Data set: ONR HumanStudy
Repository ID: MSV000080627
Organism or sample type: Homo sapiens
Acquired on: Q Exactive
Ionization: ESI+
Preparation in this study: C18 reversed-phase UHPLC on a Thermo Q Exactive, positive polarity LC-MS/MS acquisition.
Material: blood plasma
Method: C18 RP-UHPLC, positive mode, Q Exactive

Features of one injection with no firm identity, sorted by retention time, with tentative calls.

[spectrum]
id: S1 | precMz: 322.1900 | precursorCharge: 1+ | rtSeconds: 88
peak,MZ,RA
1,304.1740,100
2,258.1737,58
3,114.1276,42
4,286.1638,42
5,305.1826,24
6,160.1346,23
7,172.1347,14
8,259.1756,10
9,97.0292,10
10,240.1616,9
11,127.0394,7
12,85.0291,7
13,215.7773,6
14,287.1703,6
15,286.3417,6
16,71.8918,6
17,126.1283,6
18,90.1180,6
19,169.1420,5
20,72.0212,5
Neutral losses: CH2O2 + H2O to 258.1737. Low-mass fragments fit 126.1283 C8H16N+, 114.1276 C7H16N+, 97.0292 C5H5O2+, 85.0291 C4H5O2+. No formula scored well. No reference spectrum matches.

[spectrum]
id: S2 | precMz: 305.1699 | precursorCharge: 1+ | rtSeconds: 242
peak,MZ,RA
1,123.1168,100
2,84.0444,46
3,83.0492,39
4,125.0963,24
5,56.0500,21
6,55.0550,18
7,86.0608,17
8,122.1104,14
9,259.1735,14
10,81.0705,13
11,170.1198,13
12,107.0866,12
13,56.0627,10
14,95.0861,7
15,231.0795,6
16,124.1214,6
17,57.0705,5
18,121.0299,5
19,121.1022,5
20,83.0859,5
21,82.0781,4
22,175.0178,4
Low-mass fragments fit 125.0963 C8H13O+, 123.1168 C9H15+, 95.0861 C7H11+, 86.0608 C4H8NO+, 84.0444 C4H6NO+, 83.0492 C5H7O+, 81.0705 C6H9+, 57.0705 C4H9+, 56.0500 C3H6N+, 55.0550 C4H7+. Candidate ion formulas, none certain: C13H25N2O6+ 0.28. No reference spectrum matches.

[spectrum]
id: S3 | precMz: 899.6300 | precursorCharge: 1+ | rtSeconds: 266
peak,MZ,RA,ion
1,414.3003,100,C26H40NO3+
2,415.3026,35,
3,339.2671,18,C24H35O+
4,432.3096,17,C26H42NO4+
5,86.0963,16,C5H12N+
6,120.0821,14,
7,321.2625,12,C17H37O5+
8,215.1823,11,
9,72.0815,11,C4H10N+
10,84.0816,11,C5H10N+
11,76.0399,10,C2H6NO2+
12,136.0774,10,
13,450.3261,7,
14,158.0825,4,
15,415.2529,4,C18H39O10+
16,70.0657,4,C4H8N+
17,433.3193,4,C29H41N2O+
Ion formula C52H87N2O10+; adduct and structure open. This scan alone may not settle the call.
Structure candidates for C26H43NO5 [2M+H]+, most likely first: 29% glycodeoxycholic acid, CC(CCC(=O)NCC(=O)O)C1CCC2C3CCC4CC(O)CCC4(C)C3CC(O)C12C | 24% Glycoursodeoxycholic acid, CC(CCC(=O)NCC(=O)O)C1CCC2C3C(O)CC4CC(O)CCC4(C)C3CCC12C | 3% Glycohyodeoxycholic acid, CC(CCC(=O)NCC(=O)O)C1CCC2C3CC(O)C4CC(O)CCC4(C)C3CCC12C | 44% other

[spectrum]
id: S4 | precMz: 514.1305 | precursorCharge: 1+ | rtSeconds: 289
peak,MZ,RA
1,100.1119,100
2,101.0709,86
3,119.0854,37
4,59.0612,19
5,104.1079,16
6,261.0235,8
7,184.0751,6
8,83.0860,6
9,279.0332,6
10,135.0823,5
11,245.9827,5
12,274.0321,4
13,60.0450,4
Low-mass fragments fit 119.0854 C9H11+, 101.0709 C4H9N2O+, 100.1119 C6H14N+, 83.0860 C6H11+, 59.0612 C2H7N2+. No formula scored well. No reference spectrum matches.

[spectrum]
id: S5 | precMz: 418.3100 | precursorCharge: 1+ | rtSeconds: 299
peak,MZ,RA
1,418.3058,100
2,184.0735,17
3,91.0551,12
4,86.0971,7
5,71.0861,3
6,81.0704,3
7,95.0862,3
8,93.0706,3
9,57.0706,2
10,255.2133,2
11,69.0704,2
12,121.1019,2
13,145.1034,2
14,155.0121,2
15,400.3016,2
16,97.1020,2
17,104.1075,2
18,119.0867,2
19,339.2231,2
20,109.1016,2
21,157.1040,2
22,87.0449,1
Low-mass fragments fit 121.1019 C9H13+, 109.1016 C8H13+, 104.1075 C5H14NO+, 97.1020 C7H13+, 95.0862 C7H11+, 93.0706 C7H9+, 87.0449 C4H7O2+, 86.0971 C5H12N+, 81.0704 C6H9+, 71.0861 C5H11+, 69.0704 C5H9+, 57.0706 C4H9+. No formula scored well. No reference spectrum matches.

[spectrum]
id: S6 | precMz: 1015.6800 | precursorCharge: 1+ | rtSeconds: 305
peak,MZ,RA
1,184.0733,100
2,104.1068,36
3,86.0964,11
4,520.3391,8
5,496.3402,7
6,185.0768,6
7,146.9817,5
Low-mass fragments fit 104.1068 C5H14NO+, 86.0964 C5H12N+. No formula scored well. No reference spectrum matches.

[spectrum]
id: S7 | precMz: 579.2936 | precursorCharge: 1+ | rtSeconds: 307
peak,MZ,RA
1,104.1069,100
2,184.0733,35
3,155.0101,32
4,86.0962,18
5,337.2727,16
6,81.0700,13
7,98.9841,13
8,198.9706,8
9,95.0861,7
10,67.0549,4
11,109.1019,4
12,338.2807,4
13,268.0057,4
Low-mass fragments fit 104.1069 C5H14NO+, 95.0861 C7H11+, 86.0962 C5H12N+, 81.0700 C6H9+. No formula scored well. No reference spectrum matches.

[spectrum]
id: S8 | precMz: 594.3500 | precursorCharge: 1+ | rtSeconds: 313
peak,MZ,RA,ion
1,184.0733,100,
2,104.1068,16,C5H14NO+
3,86.0964,13,C5H12N+
4,185.0768,5,
5,124.9999,5,
Ion formula probably C30H54NNaO7P+. Likely class: Glycerophospholipids. This ion alone may not settle the call.

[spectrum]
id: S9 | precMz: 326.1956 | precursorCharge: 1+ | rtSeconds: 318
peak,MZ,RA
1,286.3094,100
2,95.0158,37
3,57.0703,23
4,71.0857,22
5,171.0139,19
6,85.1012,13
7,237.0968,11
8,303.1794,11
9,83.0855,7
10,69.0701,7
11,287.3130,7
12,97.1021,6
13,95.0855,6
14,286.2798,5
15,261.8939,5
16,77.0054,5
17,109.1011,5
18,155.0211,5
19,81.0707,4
Ion formula probably C17H28NO5+. The call may need more than this one scan. Much of the strong signal is not assigned to this ion.

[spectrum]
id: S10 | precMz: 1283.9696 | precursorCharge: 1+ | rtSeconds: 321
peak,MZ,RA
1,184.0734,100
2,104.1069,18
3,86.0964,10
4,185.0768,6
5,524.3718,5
Low-mass fragments fit 104.1069 C5H14NO+, 86.0964 C5H12N+. No formula scored well. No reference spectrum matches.

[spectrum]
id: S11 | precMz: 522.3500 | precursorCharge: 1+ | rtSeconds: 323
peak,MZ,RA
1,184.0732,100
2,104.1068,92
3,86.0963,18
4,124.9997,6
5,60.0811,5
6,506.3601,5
Low-mass fragments fit 104.1068 C5H14NO+, 86.0963 C5H12N+. No formula scored well. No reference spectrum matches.

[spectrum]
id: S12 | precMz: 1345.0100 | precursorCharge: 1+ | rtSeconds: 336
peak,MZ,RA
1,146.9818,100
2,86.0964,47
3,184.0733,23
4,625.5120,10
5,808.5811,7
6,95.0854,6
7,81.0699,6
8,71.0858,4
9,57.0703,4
Low-mass fragments fit 95.0854 C7H11+, 86.0964 C5H12N+, 81.0699 C6H9+. No formula scored well. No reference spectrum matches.

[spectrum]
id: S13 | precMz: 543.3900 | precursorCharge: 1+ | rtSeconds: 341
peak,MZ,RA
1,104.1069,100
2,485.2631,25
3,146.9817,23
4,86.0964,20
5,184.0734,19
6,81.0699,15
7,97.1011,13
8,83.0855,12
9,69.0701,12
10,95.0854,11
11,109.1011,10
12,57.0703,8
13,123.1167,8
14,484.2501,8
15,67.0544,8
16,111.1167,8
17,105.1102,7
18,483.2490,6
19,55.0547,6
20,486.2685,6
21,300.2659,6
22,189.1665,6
Low-mass fragments fit 123.1167 C9H15+, 111.1167 C8H15+, 109.1011 C8H13+, 104.1069 C5H14NO+, 97.1011 C7H13+, 95.0854 C7H11+, 86.0964 C5H12N+, 83.0855 C6H11+, 81.0699 C6H9+, 69.0701 C5H9+, 67.0544 C5H7+, 57.0703 C4H9+, 55.0547 C4H7+. No formula scored well. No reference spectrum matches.

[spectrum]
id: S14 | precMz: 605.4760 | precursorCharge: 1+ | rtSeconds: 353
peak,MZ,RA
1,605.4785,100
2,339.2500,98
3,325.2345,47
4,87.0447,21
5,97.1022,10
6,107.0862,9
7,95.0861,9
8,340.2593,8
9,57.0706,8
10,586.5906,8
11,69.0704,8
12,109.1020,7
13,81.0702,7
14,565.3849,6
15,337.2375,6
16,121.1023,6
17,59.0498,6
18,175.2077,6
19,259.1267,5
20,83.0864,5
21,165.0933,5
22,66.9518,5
Low-mass fragments fit 109.1020 C8H13+, 107.0862 C8H11+, 95.0861 C7H11+, 87.0447 C4H7O2+, 83.0864 C6H11+, 81.0702 C6H9+, 69.0704 C5H9+, 59.0498 C3H7O+, 57.0706 C4H9+. No formula scored well. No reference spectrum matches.

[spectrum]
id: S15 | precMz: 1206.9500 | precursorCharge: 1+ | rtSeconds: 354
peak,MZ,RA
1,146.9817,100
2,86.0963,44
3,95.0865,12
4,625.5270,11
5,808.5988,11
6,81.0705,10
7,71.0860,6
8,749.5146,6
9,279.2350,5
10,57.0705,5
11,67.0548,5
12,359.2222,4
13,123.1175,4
Low-mass fragments fit 86.0963 C5H12N+, 81.0705 C6H9+, 71.0860 C5H11+. No formula scored well. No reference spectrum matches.
